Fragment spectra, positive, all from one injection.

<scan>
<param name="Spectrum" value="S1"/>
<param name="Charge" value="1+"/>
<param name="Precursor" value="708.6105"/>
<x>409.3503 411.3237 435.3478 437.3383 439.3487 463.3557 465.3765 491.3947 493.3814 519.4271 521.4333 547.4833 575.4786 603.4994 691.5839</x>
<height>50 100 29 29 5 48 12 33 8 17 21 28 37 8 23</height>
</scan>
The ion is C43H82NO6+. A better scan would help confirm this. Some main peaks are unassigned, so the spectrum may be mixed. Observed at 1472 s.

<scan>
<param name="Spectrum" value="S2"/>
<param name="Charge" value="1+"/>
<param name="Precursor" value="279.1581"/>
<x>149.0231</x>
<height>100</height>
<annotation>"C8H5O3+"</annotation>
</scan>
Likely formula C16H22O4 ([M+H]+, ion C16H23O4+). Class: Benzene and substituted derivatives. A better scan would help confirm this. Observed at 1470 s.
Possible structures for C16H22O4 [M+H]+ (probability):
- Dibutyl phthalate, CCCCOC(=O)c1ccccc1C(=O)OCCCC (0.25)
- Diisobutyl phthalate, CC(C)COC(=O)c1ccccc1C(=O)OCC(C)C (0.07)
- Octyl hydrogen phthalate, CCCCCCCCOC(=O)c1ccccc1C(=O)O (0.05)
- something else (0.63)

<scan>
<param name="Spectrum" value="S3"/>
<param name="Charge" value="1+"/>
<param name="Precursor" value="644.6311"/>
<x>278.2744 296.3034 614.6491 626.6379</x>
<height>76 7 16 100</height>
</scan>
The ion is C43H82NO2+. A better scan would help confirm this. Some main peaks are unassigned, so the spectrum may be mixed. Observed at 1473 s.

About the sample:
Species: Homo sapiens
Preparation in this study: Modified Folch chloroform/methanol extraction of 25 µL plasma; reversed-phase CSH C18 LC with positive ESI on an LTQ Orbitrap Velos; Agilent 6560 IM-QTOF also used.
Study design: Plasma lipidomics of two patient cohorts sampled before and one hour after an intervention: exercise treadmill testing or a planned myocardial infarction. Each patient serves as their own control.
Extract: modified Folch chloroform/methanol
Method: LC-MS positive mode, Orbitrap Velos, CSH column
Material: plasma
Title: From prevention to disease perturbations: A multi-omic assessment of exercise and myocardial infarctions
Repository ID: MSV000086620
